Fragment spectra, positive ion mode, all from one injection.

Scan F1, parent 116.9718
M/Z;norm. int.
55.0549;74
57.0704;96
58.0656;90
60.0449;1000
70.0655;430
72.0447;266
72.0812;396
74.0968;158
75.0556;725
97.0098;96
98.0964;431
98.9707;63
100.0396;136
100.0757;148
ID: No confident formula. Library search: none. It comes off at 413 s.

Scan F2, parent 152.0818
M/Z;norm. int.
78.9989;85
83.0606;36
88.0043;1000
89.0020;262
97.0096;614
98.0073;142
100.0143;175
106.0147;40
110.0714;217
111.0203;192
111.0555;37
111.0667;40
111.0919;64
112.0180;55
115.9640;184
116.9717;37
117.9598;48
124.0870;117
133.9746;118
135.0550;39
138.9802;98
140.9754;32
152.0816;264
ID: Tentative composition C7H10N3O+. It comes off at 431 s.

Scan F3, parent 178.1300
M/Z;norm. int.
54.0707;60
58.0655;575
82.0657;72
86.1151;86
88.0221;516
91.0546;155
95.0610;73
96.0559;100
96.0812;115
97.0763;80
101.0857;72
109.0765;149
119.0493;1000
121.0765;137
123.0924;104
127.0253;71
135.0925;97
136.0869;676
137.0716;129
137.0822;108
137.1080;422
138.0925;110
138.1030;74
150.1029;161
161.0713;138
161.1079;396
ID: Fragments with one fitting formula: 97.0763 C5H9N2+, 96.0812 C6H10N+, 58.0655 C3H8N+. No confident formula. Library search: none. It comes off at 457 s.

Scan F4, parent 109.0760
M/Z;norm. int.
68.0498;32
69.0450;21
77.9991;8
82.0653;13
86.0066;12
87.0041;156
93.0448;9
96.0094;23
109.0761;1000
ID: Ion C6H9N2+, likely [M+H]+ of C6H8N2; structure open. It comes off at 360 s.

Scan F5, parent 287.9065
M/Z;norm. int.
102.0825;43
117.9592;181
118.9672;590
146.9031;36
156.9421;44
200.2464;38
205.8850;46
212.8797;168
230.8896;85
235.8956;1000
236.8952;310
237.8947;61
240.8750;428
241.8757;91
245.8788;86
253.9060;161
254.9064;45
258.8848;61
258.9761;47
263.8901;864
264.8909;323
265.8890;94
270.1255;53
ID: Reads as inorganic or metal-containing ion. It comes off at 416 s.

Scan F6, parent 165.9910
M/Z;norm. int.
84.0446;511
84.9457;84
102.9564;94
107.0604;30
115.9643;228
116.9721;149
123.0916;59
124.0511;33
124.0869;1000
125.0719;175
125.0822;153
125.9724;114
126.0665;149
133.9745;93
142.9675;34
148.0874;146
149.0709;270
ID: No confident formula. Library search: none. It comes off at 379 s.

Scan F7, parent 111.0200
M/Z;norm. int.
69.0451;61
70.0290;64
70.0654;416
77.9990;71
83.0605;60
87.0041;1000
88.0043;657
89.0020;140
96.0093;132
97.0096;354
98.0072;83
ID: No confident formula. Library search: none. It comes off at 349 s.

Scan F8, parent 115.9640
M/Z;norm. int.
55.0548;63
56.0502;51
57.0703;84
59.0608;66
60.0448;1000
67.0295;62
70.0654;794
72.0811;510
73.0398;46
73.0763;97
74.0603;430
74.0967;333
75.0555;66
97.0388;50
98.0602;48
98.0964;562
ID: No confident formula. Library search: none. It comes off at 391 s.

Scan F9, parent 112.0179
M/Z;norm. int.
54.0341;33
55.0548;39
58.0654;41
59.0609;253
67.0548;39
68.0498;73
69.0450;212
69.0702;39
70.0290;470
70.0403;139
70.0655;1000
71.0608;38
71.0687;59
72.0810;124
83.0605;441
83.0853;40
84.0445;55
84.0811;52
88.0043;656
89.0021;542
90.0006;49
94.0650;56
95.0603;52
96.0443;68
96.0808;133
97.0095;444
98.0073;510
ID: No confident formula. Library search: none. It comes off at 361 s.

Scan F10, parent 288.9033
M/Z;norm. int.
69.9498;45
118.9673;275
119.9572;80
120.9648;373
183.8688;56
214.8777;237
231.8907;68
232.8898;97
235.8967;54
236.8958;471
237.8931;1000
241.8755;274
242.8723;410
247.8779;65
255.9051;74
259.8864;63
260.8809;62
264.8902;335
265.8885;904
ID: Reads as inorganic or metal-containing ion. It comes off at 386 s.

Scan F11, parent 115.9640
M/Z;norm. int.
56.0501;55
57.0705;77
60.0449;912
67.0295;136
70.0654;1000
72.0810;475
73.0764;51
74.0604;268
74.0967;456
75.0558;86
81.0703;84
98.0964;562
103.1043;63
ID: No confident formula. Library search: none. It comes off at 414 s.

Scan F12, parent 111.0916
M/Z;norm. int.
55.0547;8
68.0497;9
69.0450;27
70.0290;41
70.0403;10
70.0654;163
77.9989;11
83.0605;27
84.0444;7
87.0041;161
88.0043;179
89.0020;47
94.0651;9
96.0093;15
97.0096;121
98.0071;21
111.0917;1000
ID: Tentative composition C6H11N2+. This spectrum alone may not be enough to confirm it. It comes off at 355 s.

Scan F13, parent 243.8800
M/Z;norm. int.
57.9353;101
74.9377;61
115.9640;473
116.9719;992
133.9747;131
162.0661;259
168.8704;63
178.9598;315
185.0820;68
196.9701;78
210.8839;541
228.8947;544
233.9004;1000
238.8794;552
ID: Reads as inorganic or metal-containing ion. It comes off at 389 s.

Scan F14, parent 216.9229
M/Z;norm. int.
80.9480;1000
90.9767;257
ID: Reads as inorganic or metal-containing ion. It comes off at 457 s.

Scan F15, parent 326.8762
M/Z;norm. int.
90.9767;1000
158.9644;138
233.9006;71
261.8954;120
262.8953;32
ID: Reads as inorganic or metal-containing ion. It comes off at 441 s.

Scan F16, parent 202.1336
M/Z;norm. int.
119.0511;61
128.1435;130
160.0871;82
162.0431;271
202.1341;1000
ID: Tentative composition C12H16N3+. It comes off at 435 s.

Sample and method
MS platform: Q Exactive
This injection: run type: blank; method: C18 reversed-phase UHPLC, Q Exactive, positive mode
Dataset: EMP 500 Metabolomics
MassIVE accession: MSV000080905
